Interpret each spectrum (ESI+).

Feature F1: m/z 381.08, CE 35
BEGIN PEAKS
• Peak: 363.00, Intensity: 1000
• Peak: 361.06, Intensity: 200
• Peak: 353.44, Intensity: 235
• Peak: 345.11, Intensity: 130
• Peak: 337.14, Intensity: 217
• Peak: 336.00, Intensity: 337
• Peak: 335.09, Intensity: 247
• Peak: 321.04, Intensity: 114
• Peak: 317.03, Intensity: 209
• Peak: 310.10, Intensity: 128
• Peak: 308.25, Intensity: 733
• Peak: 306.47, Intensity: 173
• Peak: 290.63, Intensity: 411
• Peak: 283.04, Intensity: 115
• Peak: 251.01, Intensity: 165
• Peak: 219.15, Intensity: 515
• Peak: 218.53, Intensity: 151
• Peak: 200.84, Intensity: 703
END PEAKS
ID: Ion formula probably C15H18NaO10+. This spectrum alone may not be enough to confirm it. RT 18.6 min.

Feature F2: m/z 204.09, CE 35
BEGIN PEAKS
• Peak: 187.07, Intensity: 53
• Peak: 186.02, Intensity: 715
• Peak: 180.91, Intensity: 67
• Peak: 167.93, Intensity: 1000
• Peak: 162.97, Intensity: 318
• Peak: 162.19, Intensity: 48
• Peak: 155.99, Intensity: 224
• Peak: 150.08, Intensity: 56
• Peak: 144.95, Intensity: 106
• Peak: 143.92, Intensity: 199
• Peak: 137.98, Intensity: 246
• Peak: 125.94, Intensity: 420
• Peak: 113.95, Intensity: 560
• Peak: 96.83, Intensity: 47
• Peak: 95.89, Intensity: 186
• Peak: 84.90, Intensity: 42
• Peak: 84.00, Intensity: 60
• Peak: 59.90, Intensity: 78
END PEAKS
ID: Ion formula probably C8H14NO5+. This spectrum alone may not be enough to confirm it. RT 20.8 min.

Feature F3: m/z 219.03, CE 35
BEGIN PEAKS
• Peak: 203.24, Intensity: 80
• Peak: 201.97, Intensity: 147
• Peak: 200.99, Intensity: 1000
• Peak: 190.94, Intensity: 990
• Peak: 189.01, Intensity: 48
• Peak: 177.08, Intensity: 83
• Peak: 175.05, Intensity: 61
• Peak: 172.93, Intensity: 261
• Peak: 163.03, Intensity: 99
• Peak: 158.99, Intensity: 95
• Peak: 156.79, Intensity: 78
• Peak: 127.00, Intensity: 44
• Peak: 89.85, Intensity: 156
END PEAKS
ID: Ion formula probably C6H12KO6+. This spectrum alone may not be enough to confirm it. RT 18.3 min.

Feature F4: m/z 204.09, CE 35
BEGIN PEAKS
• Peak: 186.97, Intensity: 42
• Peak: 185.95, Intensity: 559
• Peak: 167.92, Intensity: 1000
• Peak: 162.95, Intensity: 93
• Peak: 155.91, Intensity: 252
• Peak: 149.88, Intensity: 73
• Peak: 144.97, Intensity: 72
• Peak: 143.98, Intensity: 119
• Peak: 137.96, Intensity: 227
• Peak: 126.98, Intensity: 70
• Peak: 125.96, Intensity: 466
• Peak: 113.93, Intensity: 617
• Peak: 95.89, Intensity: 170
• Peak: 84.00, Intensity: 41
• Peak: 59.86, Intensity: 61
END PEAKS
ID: Ion formula probably C8H14NO5+. This spectrum alone may not be enough to confirm it. RT 17.5 min.

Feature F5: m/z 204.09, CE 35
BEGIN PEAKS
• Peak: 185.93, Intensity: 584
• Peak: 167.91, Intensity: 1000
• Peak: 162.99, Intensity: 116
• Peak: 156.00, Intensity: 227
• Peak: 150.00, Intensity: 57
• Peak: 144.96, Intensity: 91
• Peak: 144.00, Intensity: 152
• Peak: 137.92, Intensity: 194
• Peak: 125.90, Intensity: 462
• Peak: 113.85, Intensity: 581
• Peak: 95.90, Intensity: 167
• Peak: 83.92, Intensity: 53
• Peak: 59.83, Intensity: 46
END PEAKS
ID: Ion formula probably C8H14NO5+. This spectrum alone may not be enough to confirm it. RT 18.9 min.

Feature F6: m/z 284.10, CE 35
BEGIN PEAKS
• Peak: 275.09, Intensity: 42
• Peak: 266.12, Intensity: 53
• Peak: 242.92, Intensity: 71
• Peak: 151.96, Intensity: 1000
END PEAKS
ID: Ion formula probably C10H14N5O5+. This spectrum alone may not be enough to confirm it. RT 18.9 min.

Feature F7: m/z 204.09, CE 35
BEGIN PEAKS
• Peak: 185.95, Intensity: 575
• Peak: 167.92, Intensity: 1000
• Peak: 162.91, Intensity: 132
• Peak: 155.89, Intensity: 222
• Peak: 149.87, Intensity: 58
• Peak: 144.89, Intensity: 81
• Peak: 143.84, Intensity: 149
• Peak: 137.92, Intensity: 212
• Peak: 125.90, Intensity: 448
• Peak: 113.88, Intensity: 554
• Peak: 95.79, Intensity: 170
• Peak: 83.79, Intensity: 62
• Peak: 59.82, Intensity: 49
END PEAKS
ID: Ion formula probably C8H14NO5+. This spectrum alone may not be enough to confirm it. RT 18.5 min.

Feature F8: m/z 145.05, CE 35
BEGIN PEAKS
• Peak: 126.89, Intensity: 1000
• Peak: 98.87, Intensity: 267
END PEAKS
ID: Ion formula probably C6H9O4+. This spectrum alone may not be enough to confirm it. RT 17.4 min.

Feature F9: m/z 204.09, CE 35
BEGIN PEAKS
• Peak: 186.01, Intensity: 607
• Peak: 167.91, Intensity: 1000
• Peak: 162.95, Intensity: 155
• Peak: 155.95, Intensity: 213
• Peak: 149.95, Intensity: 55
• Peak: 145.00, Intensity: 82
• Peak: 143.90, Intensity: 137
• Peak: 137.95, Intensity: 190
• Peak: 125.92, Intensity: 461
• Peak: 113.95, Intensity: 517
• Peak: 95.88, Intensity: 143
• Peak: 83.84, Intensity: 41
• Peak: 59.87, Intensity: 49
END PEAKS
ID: Ion formula probably C8H14NO5+. This spectrum alone may not be enough to confirm it. RT 19.3 min.

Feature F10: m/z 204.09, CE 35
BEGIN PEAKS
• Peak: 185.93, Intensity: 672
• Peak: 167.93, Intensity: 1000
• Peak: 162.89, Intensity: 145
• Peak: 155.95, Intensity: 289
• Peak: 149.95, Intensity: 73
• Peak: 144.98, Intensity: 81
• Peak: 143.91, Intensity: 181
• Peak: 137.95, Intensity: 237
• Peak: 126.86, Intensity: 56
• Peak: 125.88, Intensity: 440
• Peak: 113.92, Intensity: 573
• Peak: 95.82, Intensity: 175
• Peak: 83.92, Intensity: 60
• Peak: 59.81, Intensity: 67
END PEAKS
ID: Ion formula probably C8H14NO5+. This spectrum alone may not be enough to confirm it. RT 18.4 min.

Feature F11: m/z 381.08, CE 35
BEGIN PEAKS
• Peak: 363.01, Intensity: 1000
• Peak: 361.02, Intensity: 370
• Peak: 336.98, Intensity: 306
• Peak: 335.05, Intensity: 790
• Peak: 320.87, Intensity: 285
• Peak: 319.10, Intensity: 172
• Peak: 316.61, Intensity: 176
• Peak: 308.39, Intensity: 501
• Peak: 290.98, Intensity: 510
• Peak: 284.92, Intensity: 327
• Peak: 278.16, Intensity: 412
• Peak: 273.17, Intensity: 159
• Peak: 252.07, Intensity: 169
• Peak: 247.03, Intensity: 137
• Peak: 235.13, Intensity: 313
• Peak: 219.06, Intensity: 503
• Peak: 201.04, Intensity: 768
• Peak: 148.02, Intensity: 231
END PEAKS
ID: Ion formula probably C15H18NaO10+. This spectrum alone may not be enough to confirm it. RT 18.0 min.

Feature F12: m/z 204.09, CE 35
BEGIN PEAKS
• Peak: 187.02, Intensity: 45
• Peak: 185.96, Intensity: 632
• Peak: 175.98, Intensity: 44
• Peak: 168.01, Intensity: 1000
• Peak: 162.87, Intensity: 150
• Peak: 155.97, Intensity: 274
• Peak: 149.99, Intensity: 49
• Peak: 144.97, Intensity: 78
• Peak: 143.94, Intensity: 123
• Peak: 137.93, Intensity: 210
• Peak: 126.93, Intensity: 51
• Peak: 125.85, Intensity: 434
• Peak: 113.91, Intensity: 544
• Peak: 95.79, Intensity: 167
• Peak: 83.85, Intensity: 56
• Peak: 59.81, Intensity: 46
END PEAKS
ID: Ion formula probably C8H14NO5+. This spectrum alone may not be enough to confirm it. RT 19.9 min.

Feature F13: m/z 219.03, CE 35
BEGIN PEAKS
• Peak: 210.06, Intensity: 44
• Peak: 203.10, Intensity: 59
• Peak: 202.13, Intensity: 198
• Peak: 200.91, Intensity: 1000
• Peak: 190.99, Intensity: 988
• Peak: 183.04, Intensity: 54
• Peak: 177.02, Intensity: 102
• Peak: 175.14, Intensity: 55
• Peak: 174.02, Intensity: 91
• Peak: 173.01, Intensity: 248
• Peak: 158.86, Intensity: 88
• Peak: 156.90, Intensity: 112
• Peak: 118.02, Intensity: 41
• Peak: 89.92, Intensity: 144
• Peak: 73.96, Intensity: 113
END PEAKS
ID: Ion formula probably C6H12KO6+. This spectrum alone may not be enough to confirm it. RT 18.7 min.

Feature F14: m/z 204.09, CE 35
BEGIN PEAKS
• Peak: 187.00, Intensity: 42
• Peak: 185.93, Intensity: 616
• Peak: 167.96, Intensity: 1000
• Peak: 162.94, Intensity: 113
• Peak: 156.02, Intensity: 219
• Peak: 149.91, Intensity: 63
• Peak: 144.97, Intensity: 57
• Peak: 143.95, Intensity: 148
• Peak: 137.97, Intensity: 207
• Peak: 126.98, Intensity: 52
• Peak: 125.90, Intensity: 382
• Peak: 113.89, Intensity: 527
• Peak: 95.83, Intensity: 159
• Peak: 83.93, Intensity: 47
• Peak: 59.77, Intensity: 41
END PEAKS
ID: Ion formula probably C8H14NO5+. This spectrum alone may not be enough to confirm it. RT 18.0 min.

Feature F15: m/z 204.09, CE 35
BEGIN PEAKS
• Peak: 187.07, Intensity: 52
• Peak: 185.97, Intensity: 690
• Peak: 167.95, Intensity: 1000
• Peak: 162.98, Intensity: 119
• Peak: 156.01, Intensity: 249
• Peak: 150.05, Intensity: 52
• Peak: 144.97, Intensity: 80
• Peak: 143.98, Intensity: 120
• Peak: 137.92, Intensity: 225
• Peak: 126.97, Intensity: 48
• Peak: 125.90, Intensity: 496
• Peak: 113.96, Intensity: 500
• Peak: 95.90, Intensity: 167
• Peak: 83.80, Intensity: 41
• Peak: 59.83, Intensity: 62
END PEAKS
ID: Ion formula probably C8H14NO5+. This spectrum alone may not be enough to confirm it. RT 19.4 min.

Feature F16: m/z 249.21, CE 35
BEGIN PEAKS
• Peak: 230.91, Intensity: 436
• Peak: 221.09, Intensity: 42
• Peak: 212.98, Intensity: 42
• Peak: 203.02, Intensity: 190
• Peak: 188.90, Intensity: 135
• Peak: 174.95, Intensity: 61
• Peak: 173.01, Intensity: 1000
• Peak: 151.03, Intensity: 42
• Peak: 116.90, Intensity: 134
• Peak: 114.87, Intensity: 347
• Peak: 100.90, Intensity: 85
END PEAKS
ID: Ion formula probably C13H29O4+. This spectrum alone may not be enough to confirm it. RT 17.8 min.

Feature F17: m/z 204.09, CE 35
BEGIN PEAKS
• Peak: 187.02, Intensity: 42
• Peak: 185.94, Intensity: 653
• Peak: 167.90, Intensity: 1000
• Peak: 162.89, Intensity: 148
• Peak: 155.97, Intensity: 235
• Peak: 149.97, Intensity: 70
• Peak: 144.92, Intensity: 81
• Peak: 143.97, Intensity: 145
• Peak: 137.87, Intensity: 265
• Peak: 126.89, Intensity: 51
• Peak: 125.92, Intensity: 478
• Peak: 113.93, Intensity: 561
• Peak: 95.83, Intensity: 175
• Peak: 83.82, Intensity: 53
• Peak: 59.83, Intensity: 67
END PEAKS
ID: Ion formula probably C8H14NO5+. This spectrum alone may not be enough to confirm it. RT 18.9 min.

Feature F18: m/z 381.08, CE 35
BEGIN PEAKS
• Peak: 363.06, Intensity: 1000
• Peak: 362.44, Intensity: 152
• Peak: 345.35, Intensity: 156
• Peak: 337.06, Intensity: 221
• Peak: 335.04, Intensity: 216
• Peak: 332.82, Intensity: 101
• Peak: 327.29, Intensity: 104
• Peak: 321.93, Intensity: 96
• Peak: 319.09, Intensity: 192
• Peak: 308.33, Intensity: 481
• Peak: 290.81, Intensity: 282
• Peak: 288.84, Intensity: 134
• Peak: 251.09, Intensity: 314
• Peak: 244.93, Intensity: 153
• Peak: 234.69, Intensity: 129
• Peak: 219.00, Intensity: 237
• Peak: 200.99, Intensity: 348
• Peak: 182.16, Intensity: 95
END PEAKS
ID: Ion formula probably C15H18NaO10+. This spectrum alone may not be enough to confirm it. RT 18.5 min.

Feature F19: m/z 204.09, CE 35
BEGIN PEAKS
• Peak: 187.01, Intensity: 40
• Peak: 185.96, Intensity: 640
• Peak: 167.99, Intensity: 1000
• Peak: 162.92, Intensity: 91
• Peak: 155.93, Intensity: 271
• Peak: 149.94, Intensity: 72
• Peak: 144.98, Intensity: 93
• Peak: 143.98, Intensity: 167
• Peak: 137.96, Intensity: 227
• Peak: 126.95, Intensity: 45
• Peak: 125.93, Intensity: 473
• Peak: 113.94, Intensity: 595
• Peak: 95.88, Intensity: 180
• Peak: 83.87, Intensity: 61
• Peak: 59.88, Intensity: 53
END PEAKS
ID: Ion formula probably C8H14NO5+. This spectrum alone may not be enough to confirm it. RT 17.4 min.

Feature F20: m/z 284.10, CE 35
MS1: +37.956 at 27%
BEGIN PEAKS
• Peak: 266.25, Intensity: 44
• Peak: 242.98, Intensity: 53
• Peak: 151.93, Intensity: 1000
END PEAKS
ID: Ion formula probably C10H14N5O5+. This spectrum alone may not be enough to confirm it. RT 19.3 min.

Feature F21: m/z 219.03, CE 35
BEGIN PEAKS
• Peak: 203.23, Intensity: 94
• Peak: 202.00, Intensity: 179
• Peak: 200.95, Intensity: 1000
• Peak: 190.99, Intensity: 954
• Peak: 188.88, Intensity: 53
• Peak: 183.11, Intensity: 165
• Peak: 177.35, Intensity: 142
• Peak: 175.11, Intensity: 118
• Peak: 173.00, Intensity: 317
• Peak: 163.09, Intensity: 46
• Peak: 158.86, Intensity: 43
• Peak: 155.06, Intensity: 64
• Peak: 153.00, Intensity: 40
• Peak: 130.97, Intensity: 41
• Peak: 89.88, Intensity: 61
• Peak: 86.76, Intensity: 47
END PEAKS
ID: Ion formula probably C6H12KO6+. This spectrum alone may not be enough to confirm it. RT 17.7 min.

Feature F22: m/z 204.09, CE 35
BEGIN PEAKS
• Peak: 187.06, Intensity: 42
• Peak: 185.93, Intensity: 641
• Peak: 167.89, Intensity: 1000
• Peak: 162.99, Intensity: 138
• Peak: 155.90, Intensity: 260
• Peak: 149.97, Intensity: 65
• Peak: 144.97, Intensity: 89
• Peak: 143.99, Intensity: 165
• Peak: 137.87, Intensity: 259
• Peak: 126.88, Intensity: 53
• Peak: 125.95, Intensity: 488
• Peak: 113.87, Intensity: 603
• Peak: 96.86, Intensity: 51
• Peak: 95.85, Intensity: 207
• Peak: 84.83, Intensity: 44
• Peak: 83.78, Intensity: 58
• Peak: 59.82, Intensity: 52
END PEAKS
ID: Ion formula probably C8H14NO5+. This spectrum alone may not be enough to confirm it. RT 17.9 min.

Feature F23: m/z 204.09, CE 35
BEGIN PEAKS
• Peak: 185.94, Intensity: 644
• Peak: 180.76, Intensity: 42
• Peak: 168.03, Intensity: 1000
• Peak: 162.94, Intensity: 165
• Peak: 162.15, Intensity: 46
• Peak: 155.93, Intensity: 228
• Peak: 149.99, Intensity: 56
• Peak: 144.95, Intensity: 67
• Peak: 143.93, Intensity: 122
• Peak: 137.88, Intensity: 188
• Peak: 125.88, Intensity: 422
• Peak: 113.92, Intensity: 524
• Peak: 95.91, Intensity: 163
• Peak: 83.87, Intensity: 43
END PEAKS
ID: Ion formula probably C8H14NO5+. This spectrum alone may not be enough to confirm it. RT 19.8 min.

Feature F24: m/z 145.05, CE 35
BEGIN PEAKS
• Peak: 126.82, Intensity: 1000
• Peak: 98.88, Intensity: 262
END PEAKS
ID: Ion formula probably C6H9O4+. This spectrum alone may not be enough to confirm it. RT 18.6 min.

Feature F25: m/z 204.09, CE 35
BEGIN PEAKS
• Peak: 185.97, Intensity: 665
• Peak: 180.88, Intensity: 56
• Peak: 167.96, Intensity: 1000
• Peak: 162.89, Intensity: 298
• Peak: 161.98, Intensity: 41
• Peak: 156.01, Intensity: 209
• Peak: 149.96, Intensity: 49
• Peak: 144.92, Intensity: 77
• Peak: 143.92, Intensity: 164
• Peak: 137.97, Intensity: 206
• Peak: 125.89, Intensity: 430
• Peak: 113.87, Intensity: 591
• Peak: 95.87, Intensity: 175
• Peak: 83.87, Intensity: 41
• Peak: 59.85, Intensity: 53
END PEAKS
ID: Ion formula probably C8H14NO5+. This spectrum alone may not be enough to confirm it. RT 20.7 min.

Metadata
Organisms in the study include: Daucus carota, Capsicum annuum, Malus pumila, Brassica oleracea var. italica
MS platform: LTQ-FT (Thermo Fisher Scientific)
Sample: tissue: fruit; organism: Solanum melongena; isolate: KDRI2022_SE62_KP006
Dataset: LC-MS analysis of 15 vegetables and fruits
